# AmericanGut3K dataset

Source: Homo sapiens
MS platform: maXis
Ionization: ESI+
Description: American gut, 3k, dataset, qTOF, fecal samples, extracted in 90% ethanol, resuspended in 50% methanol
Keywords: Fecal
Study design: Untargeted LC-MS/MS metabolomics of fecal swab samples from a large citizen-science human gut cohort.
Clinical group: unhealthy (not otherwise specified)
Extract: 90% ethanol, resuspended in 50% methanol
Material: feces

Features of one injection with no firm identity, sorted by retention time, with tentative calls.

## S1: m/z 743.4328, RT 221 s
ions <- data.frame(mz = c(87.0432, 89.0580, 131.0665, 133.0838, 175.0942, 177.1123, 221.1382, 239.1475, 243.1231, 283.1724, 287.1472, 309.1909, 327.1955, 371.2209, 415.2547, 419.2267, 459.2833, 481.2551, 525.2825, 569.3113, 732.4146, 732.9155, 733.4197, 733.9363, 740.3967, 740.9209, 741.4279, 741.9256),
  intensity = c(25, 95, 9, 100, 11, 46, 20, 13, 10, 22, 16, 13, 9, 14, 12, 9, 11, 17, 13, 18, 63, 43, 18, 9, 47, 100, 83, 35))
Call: Low-mass fragments fit 89.0580 C4H9O2+, 87.0432 C4H7O2+. Commonly read as 89.0580 (polyethylene glycol unit), though other structures fit.

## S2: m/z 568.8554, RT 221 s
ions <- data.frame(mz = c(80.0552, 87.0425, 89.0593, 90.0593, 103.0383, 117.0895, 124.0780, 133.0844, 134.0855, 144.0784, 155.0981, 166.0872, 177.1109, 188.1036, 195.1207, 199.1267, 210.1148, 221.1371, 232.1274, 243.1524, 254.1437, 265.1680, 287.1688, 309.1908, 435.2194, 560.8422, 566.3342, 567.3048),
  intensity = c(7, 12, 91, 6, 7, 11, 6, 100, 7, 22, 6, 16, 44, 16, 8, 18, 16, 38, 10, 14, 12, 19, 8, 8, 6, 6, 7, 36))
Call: Low-mass fragments fit 103.0383 C4H7O3+, 89.0593 C4H9O2+, 87.0425 C4H7O2+. Commonly read as 89.0593 (polyethylene glycol unit), though other structures fit.

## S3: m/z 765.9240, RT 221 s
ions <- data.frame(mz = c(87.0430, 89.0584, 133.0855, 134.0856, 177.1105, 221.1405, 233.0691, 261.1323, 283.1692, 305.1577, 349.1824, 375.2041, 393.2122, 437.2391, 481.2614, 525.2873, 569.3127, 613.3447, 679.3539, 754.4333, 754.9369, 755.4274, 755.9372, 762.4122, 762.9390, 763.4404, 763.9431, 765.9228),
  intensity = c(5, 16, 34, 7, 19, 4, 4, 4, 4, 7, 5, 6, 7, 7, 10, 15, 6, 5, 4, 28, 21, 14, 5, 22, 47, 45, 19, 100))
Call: Low-mass fragments fit 133.0855 C6H13O3+, 89.0584 C4H9O2+, 87.0430 C4H7O2+. Commonly read as 133.0855 (polyethylene glycol unit), 89.0584 (polyethylene glycol unit), though other structures fit.

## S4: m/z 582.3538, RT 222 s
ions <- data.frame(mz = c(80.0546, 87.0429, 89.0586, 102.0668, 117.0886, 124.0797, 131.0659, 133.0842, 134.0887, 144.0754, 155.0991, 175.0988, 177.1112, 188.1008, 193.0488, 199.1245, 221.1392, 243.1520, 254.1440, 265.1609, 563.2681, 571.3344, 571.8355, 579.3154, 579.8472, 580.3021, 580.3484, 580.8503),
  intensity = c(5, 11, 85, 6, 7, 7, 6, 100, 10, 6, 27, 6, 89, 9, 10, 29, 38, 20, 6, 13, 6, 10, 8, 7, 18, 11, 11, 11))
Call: Low-mass fragments fit 89.0586 C4H9O2+, 87.0429 C4H7O2+. Commonly read as 89.0586 (polyethylene glycol unit), though other structures fit.

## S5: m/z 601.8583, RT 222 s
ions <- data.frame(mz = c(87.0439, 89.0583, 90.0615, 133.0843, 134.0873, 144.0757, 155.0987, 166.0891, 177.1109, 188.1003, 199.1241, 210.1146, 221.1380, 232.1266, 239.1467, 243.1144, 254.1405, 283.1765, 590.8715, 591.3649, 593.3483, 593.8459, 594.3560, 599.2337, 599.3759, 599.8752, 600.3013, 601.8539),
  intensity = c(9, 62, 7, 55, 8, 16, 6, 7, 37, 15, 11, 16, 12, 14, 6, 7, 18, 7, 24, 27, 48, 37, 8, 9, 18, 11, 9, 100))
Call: Low-mass fragments fit 89.0583 C4H9O2+, 87.0439 C4H7O2+. Commonly read as 89.0583 (polyethylene glycol unit), though other structures fit.

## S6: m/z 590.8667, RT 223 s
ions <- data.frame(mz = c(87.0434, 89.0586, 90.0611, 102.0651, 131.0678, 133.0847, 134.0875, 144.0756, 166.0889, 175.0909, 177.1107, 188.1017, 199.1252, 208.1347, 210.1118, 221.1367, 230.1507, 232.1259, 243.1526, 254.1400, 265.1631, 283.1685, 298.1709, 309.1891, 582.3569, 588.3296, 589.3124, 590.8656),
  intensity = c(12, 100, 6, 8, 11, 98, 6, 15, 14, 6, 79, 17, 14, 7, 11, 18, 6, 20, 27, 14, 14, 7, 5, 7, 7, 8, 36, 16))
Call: Low-mass fragments fit 89.0586 C4H9O2+, 87.0434 C4H7O2+. Commonly read as 89.0586 (polyethylene glycol unit), though other structures fit.

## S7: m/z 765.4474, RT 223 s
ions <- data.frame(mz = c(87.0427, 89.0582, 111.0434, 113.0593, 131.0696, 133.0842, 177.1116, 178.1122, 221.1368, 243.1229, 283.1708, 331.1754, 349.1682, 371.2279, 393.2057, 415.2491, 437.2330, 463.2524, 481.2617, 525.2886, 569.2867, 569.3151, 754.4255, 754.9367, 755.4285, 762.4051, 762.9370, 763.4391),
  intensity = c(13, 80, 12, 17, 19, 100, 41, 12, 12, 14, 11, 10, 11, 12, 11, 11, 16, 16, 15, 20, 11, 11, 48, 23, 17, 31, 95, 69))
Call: Low-mass fragments fit 89.0582 C4H9O2+, 87.0427 C4H7O2+. Commonly read as 89.0582 (polyethylene glycol unit), though other structures fit.

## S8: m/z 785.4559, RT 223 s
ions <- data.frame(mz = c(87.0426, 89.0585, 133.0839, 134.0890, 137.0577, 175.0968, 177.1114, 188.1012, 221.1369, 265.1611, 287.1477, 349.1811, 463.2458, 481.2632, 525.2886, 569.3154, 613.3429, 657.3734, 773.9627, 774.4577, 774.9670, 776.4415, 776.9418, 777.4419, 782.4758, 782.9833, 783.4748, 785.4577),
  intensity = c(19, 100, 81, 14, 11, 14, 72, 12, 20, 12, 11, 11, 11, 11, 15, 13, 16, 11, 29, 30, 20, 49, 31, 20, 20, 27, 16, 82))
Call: Low-mass fragments fit 89.0585 C4H9O2+, 87.0426 C4H7O2+. Commonly read as 89.0585 (polyethylene glycol unit), though other structures fit.

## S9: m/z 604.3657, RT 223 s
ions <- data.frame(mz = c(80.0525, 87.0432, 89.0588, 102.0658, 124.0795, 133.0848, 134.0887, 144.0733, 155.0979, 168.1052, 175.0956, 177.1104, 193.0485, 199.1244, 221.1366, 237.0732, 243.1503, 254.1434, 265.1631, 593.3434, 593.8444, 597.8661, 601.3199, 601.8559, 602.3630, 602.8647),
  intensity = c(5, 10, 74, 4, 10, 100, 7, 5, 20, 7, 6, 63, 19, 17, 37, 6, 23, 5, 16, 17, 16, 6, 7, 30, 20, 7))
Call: Ion formula probably C30H54NO11+. A better scan would help confirm this.
Peak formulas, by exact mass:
87.0432 C4H7O2+
89.0588 C4H9O2+
133.0848 C6H13O3+
175.0956 C8H15O4+
177.1104 C8H17O4+
193.0485 C10H9O4+
221.1366 C10H21O5+
237.0732 C12H13O5+
265.1631 C12H25O6+

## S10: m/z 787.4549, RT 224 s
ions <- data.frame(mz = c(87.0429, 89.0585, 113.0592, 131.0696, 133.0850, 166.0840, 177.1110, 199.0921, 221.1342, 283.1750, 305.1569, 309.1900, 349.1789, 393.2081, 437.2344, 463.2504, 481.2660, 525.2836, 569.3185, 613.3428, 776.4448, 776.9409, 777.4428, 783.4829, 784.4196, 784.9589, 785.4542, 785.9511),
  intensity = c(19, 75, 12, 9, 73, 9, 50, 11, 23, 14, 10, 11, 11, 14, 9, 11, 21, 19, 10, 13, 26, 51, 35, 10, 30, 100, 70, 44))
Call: Low-mass fragments fit 89.0585 C4H9O2+, 87.0429 C4H7O2+. Commonly read as 89.0585 (polyethylene glycol unit), though other structures fit.

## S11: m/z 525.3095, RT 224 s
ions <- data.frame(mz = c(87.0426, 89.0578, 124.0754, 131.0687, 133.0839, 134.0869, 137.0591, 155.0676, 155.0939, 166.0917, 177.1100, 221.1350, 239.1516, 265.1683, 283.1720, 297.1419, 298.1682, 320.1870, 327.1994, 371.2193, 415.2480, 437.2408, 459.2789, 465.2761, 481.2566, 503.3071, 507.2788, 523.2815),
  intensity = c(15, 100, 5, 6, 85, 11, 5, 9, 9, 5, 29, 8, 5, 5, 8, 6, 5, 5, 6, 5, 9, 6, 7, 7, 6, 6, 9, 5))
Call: Low-mass fragments fit 124.0754 C7H10NO+, 87.0426 C4H7O2+.

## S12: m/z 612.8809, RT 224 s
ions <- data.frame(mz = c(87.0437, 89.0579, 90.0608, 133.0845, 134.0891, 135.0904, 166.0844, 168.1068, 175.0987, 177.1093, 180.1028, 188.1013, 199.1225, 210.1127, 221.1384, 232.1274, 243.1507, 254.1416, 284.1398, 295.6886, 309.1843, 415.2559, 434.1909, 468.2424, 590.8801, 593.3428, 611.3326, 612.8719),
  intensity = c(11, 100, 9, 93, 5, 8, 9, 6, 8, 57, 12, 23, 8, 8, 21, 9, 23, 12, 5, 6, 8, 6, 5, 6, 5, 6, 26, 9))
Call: Low-mass fragments fit 135.0904 C8H11N2+, 89.0579 C4H9O2+, 87.0437 C4H7O2+. Commonly read as 89.0579 (polyethylene glycol unit), though other structures fit.

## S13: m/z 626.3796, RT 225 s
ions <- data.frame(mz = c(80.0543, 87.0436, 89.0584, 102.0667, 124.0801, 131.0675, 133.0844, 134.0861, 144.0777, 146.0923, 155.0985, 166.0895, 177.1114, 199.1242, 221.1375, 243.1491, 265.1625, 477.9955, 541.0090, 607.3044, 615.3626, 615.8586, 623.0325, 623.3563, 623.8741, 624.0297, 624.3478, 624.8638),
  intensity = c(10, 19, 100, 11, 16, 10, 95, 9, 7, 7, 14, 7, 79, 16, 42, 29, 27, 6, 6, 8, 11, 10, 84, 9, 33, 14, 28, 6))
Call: Low-mass fragments fit 89.0584 C4H9O2+, 87.0436 C4H7O2+. Commonly read as 89.0584 (polyethylene glycol unit), though other structures fit.

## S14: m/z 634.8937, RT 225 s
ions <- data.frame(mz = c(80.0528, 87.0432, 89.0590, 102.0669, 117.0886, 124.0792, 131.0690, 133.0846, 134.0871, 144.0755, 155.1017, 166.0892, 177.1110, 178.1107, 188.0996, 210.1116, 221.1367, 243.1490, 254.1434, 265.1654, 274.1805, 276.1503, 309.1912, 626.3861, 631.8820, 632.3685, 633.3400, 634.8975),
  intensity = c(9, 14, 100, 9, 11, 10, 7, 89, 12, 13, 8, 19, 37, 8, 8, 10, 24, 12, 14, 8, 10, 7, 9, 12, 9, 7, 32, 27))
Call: Low-mass fragments fit 89.0590 C4H9O2+, 87.0432 C4H7O2+. Commonly read as 89.0590 (polyethylene glycol unit), though other structures fit.

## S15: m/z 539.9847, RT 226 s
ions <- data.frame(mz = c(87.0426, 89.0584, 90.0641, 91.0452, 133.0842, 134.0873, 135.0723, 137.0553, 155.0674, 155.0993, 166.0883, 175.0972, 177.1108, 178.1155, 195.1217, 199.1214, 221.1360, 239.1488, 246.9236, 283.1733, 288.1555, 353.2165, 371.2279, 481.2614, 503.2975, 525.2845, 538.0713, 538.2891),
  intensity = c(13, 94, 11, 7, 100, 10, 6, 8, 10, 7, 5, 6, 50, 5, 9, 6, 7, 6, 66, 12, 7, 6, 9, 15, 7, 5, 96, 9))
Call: Low-mass fragments fit 89.0584 C4H9O2+, 87.0426 C4H7O2+. Commonly read as 89.0584 (polyethylene glycol unit), though other structures fit.
